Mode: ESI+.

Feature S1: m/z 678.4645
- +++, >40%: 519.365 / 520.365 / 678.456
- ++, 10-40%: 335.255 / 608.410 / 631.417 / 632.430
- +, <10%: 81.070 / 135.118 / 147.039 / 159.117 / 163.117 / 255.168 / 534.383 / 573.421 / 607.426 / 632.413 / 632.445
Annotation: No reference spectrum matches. No confident formula. Small ions: 81.070 C6H9+. Retention 14.1 min.

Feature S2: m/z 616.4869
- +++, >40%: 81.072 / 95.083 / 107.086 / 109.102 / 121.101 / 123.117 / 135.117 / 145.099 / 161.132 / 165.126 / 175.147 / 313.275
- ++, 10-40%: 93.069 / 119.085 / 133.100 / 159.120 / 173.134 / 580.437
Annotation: Best ion formula, uncertain: C38H66NO5+. Estimated probability 0.54. Retention 14.1 min.

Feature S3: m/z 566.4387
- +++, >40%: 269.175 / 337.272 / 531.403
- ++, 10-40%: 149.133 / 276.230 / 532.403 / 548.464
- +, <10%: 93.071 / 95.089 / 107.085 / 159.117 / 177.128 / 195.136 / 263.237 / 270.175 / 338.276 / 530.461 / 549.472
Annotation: Best ion formula, uncertain: C33H60NO6+. Estimated probability 0.66. Retention 14.2 min.

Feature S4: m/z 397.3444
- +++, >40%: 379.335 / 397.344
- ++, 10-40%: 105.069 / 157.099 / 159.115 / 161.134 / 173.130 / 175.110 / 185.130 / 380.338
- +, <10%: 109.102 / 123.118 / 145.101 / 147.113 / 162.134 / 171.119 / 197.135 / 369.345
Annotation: Composition C28H45O+; not identified further. A better scan would help confirm this. Estimated probability 0.92. Retention 14.3 min.
Possible structures for C28H44O [M+H]+ (probability): Ergosterol, CC(C)C(C)C=CC(C)C1CCC2C3=CC=C4CC(O)CCC4(C)C3CCC21C: 0.08; CC1=C(C=CC2=CCCC3(C)C2CCC3C(C)C=CC(C)C(C)C)CC(O)CC1: 0.07; CC(C)C(C)C=CC(C)C1CCC2C3=CCC4CCCC(=O)C4(C)C3CCC21C: 0.06; CC(C)=C(C)CCC(C)C1CCC2C3=CC=C4CCCC(O)C4(C)C3CCC21C: 0.04; none of these: 0.75

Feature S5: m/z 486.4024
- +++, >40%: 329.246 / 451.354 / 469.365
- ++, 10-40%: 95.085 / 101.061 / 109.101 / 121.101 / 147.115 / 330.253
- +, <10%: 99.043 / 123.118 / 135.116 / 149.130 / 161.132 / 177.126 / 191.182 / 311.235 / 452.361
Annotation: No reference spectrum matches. Tentative formulas, best first: C30H52N3O2+ (77% of fragment height). Small ions: 109.101 C8H13+, 95.085 C7H11+. Retention 14.3 min.

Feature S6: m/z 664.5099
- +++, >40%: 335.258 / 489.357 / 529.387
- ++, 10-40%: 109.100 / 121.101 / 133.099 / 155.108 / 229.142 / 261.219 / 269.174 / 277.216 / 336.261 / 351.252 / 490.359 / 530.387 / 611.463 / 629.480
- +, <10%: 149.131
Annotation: Best ion formula, uncertain: C39H70NO7+. Estimated probability 0.72. Retention 14.4 min.

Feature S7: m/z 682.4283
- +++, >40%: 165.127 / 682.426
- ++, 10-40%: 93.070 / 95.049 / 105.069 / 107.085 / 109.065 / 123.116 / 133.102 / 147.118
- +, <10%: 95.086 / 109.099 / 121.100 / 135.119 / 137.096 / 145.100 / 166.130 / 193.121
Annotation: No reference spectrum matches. No confident formula. Small ions: 123.116 C9H15+, 107.085 C8H11+, 105.069 C8H9+. Retention 14.4 min.

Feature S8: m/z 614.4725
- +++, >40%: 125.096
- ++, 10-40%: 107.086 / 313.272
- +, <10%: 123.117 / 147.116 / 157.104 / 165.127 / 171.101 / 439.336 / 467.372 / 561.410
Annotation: Best ion formula, uncertain: C38H64NO5+. Estimated probability 0.68. Retention 14.5 min.

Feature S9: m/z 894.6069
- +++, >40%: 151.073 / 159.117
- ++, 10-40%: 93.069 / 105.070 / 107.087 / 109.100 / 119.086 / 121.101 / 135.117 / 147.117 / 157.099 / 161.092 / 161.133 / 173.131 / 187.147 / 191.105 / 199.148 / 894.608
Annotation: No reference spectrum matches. No confident formula. Small ions: 173.131 C13H17+, 105.070 C8H9+. Retention 14.6 min.

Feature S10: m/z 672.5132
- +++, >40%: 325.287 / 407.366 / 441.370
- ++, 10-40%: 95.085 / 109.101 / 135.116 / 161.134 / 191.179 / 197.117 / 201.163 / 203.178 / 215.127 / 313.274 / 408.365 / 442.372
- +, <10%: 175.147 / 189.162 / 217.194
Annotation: Best ion formula, uncertain: C41H70NO6+. Estimated probability 0.56. Retention 14.6 min.

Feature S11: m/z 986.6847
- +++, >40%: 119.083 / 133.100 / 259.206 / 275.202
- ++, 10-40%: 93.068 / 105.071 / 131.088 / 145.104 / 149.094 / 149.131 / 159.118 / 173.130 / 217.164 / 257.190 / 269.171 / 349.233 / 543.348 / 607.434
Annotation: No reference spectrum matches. No confident formula. Retention 14.7 min.

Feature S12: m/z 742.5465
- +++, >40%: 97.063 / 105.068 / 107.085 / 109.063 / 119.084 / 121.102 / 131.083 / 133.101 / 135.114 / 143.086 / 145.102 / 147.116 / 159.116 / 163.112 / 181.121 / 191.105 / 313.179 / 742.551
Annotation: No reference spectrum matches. No confident formula. Small ions: 163.112 C11H15O+, 143.086 C11H11+, 107.085 C8H11+. Retention 14.7 min.

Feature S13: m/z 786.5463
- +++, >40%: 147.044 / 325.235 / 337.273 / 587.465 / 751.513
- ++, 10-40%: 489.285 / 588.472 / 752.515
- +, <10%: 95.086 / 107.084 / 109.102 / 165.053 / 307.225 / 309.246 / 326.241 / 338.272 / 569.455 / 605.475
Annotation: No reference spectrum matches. No confident formula. Precursor loses H2O + NH3 to 751.513. Small ions: 107.084 C8H11+, 95.086 C7H11+. Retention 14.7 min.

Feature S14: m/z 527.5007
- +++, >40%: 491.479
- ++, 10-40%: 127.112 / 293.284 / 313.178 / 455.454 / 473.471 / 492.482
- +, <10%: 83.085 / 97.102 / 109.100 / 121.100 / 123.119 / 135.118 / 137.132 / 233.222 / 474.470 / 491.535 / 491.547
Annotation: Best ion formula, uncertain: C33H67O4+. Estimated probability 0.87. Retention 14.8 min.

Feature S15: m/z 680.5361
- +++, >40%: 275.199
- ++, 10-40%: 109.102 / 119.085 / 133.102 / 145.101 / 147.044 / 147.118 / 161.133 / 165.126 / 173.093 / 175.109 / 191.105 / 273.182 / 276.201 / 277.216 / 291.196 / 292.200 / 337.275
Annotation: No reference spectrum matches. No confident formula. Small ions: 119.085 C9H11+. Retention 14.8 min.

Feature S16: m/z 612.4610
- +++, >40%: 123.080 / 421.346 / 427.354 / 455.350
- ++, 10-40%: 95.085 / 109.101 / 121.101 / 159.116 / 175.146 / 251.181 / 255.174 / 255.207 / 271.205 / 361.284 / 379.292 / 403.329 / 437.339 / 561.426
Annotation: Best ion formula, uncertain: C38H62NO5+. A better scan would help confirm this. Estimated probability 0.66. Retention 14.9 min.

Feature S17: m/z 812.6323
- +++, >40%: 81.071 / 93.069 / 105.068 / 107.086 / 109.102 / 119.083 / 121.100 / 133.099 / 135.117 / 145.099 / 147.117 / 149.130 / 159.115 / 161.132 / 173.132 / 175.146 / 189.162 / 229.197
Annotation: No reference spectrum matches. No confident formula. Small ions: 173.132 C13H17+, 107.086 C8H11+, 93.069 C7H9+. Retention 14.9 min.

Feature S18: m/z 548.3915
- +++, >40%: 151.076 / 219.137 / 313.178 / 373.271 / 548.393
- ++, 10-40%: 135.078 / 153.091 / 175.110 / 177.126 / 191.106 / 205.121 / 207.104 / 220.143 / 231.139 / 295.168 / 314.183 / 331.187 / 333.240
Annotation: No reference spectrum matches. No confident formula. Small ions: 151.076 C9H11O2+. Retention 14.9 min.

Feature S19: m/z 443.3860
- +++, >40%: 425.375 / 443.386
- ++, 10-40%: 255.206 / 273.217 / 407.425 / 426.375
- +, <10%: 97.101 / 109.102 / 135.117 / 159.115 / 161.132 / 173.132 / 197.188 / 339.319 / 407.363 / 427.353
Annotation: Ion C30H51O2+, likely [M+H]+ of C30H50O2; structure open. A better scan would help confirm this. Estimated probability 0.85. Retention 14.9 min.

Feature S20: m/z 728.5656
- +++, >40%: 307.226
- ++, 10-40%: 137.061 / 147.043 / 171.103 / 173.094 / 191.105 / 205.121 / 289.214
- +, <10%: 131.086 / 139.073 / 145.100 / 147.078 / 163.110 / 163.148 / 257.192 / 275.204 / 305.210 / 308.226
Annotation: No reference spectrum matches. No confident formula. Small ions: 163.148 C12H19+. Retention 14.9 min.

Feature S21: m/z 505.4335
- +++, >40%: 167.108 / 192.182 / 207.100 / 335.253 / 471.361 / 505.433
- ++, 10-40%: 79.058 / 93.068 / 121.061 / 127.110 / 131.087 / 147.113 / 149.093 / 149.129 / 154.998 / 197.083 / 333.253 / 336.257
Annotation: Best ion formula, uncertain: C31H57N2O3+. Another ion of the same compound would help confirm this. Retention 15.0 min.

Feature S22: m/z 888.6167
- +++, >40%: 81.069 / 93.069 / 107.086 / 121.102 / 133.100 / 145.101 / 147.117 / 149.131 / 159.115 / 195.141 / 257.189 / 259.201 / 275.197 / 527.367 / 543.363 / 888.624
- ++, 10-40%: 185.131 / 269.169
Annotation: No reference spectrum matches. No confident formula. Small ions: 149.131 C11H17+, 93.069 C7H9+, 81.069 C6H9+. Retention 15.1 min.

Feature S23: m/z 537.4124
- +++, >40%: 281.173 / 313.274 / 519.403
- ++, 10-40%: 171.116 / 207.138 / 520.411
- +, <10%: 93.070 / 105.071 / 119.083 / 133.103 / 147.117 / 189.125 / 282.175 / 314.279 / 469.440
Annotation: Best ion formula, uncertain: C32H57O6+. Retention 15.1 min.

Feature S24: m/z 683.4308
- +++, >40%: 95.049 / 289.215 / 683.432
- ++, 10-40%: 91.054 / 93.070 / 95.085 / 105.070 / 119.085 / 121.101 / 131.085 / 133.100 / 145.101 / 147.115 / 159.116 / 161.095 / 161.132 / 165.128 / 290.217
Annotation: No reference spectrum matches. Tentative formulas, best first: C37H63O11+ (94% of fragment height). Small ions: 165.128 C11H17O+, 131.085 C10H11+, 95.085 C7H11+. Retention 15.2 min.

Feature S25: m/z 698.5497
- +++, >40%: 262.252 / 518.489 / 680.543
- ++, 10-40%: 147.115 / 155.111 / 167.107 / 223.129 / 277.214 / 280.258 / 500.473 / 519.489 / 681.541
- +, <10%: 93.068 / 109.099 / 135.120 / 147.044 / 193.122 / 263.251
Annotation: Ion C40H76NO8+, likely [M+H]+ of C40H75NO8; structure open. Class: Sphingolipids. Estimated probability 0.82. Retention 15.3 min.

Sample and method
Source given for the study: eudicotyledons
Mass spectrometer: Maxis II q-TOF
Preparation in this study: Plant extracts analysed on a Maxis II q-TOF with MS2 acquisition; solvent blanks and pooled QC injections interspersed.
Project: Various plant parts
